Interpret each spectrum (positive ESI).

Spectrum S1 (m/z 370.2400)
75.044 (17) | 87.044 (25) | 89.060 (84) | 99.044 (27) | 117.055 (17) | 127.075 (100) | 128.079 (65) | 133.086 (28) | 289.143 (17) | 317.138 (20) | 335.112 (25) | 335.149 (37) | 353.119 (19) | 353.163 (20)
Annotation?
Low-mass fragments fit 133.086 C6H13O3+, 127.075 C7H11O2+, 117.055 C5H9O3+, 99.044 C5H7O2+, 89.060 C4H9O2+, 87.044 C4H7O2+, 75.044 C3H7O2+. Possible markers: 133.086 (polyethylene glycol unit), 89.060 (polyethylene glycol unit). Formula: undetermined. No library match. Eluted at 251 s.

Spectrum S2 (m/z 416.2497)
87.044 (3) | 89.060 (33) C4H9O2+ | 103.039 (2) | 117.055 (100) C5H9O3+ | 131.070 (1) | 133.086 (22) C6H13O3+ | 161.081 (10) C7H13O4+ | 177.112 (6) C8H17O4+ | 249.133 (1) | 399.223 (6) C17H35O10+ (NH3 lost)
Annotation?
Tentatively COC(=O)COCCOCCOCCOCCOCCOCCOCCO or a related isomer (C17H34O10, [M+NH4]+). Class: Carboxylic acids and derivatives. Eluted at 258 s.
Structure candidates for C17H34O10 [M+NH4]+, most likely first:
- 0.38 COC(=O)COCCOCCOCCOCCOCCOCCOCCO
- 0.62 other

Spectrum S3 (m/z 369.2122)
87.044 (100) C4H7O2+ | 127.075 (84) C7H11O2+ | 145.101 (43) C11H13+ | 171.117 (47) C13H15+ | 203.107 (51) | 231.103 (44) | 245.117 (51) | 259.134 (52) | 287.128 (73) | 305.139 (50) | 333.134 (78) | 351.145 (70) | 352.142 (44) | 369.207 (75)
Which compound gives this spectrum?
Ion C16H33O9+, likely [M+H]+ of C16H32O9; structure open. A better scan would help confirm this. Eluted at 259 s.
Structure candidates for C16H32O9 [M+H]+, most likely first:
- 0.22 COC(=O)CCOCCOCCOCCOCCOCCOCCO
- 0.78 other

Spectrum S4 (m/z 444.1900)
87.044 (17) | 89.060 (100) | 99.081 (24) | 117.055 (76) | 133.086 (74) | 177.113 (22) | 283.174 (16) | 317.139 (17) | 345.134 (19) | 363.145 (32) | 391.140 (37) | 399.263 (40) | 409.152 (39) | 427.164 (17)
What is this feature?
Losses from the precursor: NH3 to 427.164, H2O + NH3 to 409.152. Tentative formulas, best first: C19H31N3O7P+ 0.74; C20H31ClN3O6+ 0.17. The first would be C19H30N3O7P as [M+H]+. If C19H31N3O7P+: fragment formulas: 427.164 C19H28N2O7P+, 409.152 C19H26N2O6P+, 177.113 C8H17O4+, 133.086 C6H13O3+, 117.055 C5H9O3+, 99.081 C6H11O+, 89.060 C4H9O2+, 87.044 C4H7O2+. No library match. Eluted at 262 s.

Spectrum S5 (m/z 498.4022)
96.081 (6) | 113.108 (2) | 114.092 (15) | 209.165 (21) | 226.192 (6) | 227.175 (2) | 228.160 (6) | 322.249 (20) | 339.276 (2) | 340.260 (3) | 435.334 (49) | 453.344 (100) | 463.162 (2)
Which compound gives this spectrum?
Losses from the precursor: C2H7N to 453.344. Low-mass fragments fit 114.092 C6H12NO+, 96.081 C6H10N+. Formula: undetermined. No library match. Eluted at 263 s.

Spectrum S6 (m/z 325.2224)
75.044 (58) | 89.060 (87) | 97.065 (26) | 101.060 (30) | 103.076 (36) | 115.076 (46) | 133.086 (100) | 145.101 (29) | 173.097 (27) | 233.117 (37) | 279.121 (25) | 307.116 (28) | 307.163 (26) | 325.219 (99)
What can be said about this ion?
Low-mass fragments fit 133.086 C6H13O3+, 115.076 C6H11O2+, 103.076 C5H11O2+, 101.060 C5H9O2+, 97.065 C6H9O+, 89.060 C4H9O2+, 75.044 C3H7O2+. Possible markers: 133.086 (polyethylene glycol unit), 89.060 (polyethylene glycol unit). Tentative formulas, best first: C15H33O7+ 0.48. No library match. Eluted at 266 s.

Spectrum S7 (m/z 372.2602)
89.060 (100) C4H9O2+ | 99.081 (35) C6H11O+ | 117.091 (51) C6H13O2+ | 133.086 (74) C6H13O3+ | 143.107 (56) C8H15O2+ | 291.123 (52) | 309.133 (45) | 319.118 (50) | 319.155 (46) | 337.128 (75) | 337.165 (34) | 355.138 (40) | 355.233 (51) C16H35O8+ (NH3 lost) | 372.255 (41) C16H38NO8+ (precursor)
What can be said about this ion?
Ion C16H38NO8+, likely [M+NH4]+ of C16H34O8; structure open. Class: Organooxygen compounds. A better scan would help confirm this. Eluted at 271 s.

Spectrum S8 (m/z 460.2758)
87.044 (5) C4H7O2+ | 89.060 (46) C4H9O2+ (*CCOCCO) | 99.081 (5) C6H11O+ | 117.055 (100) C5H9O3+ | 131.070 (2) | 133.086 (35) C6H13O3+ (*CCOCCOCCO) | 161.081 (12) C7H13O4+ | 177.112 (9) C8H17O4+ (*CCOCCOCCOCCO) | 221.139 (2) | 249.133 (2) | 327.201 (1) | 443.246 (4) | 443.289 (3) | 460.271 (1) C19H42NO11+ (precursor)
Best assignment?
[M+NH4]+ of C19H38O11, probably COC(=O)COCCOCCOCCOCCOCCOCCOCCOCCO. Class: Carboxylic acids and derivatives. Eluted at 275 s.
Structure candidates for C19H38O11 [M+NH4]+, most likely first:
- 0.74 COC(=O)COCCOCCOCCOCCOCCOCCOCCOCCO
- 0.05 O=C(O)CCOCCOCCOCCOCCOCCOCCOCCOCCO
- 0.21 other

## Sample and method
Source given for the study: environmental samples
Mass spectrometer: Q Exactive
Material: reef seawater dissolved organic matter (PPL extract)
Setting: coral reef, Moorea
Extract: solid-phase extraction (PPL)
Dataset: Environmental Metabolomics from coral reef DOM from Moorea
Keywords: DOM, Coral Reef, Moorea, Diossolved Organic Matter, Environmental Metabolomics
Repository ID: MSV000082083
